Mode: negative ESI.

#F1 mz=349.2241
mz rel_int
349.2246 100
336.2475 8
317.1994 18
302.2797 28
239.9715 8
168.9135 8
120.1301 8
Best ion formula, uncertain: C17H33O7-. This scan alone may not settle the call. Elutes at 929 s. Collision energy 40.

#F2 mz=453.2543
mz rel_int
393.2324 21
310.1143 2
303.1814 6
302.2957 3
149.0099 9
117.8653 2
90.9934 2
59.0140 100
Tentative formulas, best first: C21H41O8S- (score 0.22, explains 66%). Neutral losses: C2H4O2 to 393.2324. Elutes at 930 s. Collision energy 40.

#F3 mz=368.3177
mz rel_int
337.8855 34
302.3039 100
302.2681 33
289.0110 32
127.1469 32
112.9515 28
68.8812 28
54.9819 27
Best ion formula, uncertain: C22H42NO3-. This scan alone may not settle the call. Much of the strong signal is not assigned to this ion. Elutes at 930 s. Collision energy 40.

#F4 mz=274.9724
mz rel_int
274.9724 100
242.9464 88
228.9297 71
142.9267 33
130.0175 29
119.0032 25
Reads as inorganic or metal-containing ion. Estimated probability 0.80. Elutes at 931 s. Collision energy 40.

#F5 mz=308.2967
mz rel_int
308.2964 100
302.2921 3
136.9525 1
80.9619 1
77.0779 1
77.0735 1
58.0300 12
Best ion formula, uncertain: C20H38NO-. This scan alone may not settle the call. Estimated probability 0.82. Elutes at 931 s. Collision energy 40.

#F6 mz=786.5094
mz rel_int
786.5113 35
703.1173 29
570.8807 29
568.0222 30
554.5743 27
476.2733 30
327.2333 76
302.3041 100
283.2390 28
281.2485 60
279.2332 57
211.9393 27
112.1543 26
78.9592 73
Ion formula C45H73NO8P-; adduct and structure open. Elutes at 932 s. Collision energy 40.

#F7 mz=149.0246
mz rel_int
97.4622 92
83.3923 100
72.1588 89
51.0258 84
Best ion formula, uncertain: C8H5O3-. May be an in-source fragment. Much of the strong signal is not assigned to this ion. Elutes at 933 s. Collision energy 40.

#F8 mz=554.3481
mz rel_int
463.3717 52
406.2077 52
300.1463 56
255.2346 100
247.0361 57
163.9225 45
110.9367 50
Best ion formula, uncertain: C26H53NO9P-. Elutes at 934 s. Collision energy 40.

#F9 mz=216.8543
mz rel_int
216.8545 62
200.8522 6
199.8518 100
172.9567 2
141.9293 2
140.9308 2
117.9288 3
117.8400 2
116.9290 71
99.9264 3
Reads as inorganic or metal-containing ion. Estimated probability 0.80. Elutes at 934 s. Collision energy 40.

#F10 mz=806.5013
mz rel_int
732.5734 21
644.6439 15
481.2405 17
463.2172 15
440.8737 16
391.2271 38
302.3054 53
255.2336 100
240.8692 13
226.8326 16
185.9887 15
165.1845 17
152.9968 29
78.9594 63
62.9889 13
C44H73NO10P-; most likely C44H74NO10P as [M-H]-. No structure assigned. Likely class: Glycerophospholipids. This scan alone may not settle the call. Estimated probability 0.93. Elutes at 935 s. Collision energy 40.

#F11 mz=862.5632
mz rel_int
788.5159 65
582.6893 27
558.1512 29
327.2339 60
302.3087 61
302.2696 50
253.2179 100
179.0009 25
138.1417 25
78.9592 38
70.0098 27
C48H81NO10P-; most likely C46H78NO8P as [M+CH3COO]-. No structure assigned. Elutes at 935 s. Collision energy 40.

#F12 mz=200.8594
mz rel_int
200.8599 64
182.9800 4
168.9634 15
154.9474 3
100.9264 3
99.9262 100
Reads as inorganic or metal-containing ion. Estimated probability 0.80. Elutes at 935 s. Collision energy 40.

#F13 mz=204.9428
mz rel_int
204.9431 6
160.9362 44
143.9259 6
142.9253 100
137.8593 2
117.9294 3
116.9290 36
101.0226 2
Reads as inorganic or metal-containing ion. Estimated probability 0.80. Elutes at 935 s. Collision energy 40.

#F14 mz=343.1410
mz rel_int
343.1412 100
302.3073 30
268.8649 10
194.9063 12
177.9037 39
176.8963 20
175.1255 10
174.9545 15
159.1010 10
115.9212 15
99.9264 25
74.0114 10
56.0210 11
Reads as metal adduct ion. This scan alone may not settle the call. Estimated probability 0.75. Elutes at 937 s. Collision energy 40.

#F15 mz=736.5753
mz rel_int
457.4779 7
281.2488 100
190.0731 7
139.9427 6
Best ion formula, uncertain: C43H78NO8-. Estimated probability 0.81. Elutes at 937 s. Collision energy 40.

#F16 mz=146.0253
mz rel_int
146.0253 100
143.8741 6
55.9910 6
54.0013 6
C8H4NO2-; most likely C8H5NO2 as [M-H]-. No structure assigned. Elutes at 937 s. Collision energy 40.

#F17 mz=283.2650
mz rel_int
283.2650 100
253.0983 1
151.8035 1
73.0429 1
Best ion formula, uncertain: C18H35O2-. May be an in-source fragment. Elutes at 937 s. Collision energy 40.

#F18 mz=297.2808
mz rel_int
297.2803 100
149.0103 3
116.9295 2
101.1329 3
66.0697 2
Best ion formula, uncertain: C19H37O2-. Elutes at 937 s. Collision energy 40.

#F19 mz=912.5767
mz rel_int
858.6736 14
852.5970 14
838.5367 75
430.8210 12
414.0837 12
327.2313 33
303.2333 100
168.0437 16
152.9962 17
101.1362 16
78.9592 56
Probably PC 42:10, C50H80NO8P, as [M+CH3COO]-. Estimated probability 0.79. Elutes at 937 s. Collision energy 40.

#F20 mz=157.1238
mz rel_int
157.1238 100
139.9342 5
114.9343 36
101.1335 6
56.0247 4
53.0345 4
Ion formula C9H17O2-; adduct and structure open. Elutes at 938 s. Collision energy 40.

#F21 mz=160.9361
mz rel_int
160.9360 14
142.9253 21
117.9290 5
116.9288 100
Reads as inorganic or metal-containing ion. Estimated probability 0.80. Elutes at 938 s. Collision energy 40.

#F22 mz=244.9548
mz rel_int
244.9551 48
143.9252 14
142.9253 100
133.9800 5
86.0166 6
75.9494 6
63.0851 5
Reads as inorganic or metal-containing ion. Estimated probability 0.65. Elutes at 939 s. Collision energy 40.

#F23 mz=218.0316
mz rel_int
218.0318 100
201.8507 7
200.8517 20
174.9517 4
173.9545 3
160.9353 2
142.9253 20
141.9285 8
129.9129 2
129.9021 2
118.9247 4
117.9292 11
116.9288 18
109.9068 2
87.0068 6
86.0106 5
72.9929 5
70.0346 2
Reads as inorganic or metal-containing ion. Estimated probability 0.80. Elutes at 939 s. Collision energy 40.

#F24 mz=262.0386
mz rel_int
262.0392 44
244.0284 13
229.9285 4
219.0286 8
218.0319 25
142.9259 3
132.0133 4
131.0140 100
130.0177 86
Reads as metal adduct ion. Estimated probability 0.60. Elutes at 939 s. Collision energy 40.

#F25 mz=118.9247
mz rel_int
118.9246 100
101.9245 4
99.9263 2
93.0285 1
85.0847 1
Reads as inorganic or metal-containing ion. Estimated probability 0.65. Elutes at 939 s. Collision energy 40.

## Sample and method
Sample origin: Mus musculus
Mass spectrometer: Thermo Q Exactive HF hybrid Orbitrap
Study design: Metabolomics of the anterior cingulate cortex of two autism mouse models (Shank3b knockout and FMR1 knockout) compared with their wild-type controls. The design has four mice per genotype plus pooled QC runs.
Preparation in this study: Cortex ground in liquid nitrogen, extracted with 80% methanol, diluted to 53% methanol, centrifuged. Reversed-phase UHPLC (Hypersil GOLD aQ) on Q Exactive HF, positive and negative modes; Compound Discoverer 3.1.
Sample: material: anterior cingulate cortex; genotype: wild type; strain: C57 (wild-type control for Shank3b); chromatography: Reversed phase; Thermo Hypersil GOLD aQ (100 x 2.1mm,1.9um)
Title: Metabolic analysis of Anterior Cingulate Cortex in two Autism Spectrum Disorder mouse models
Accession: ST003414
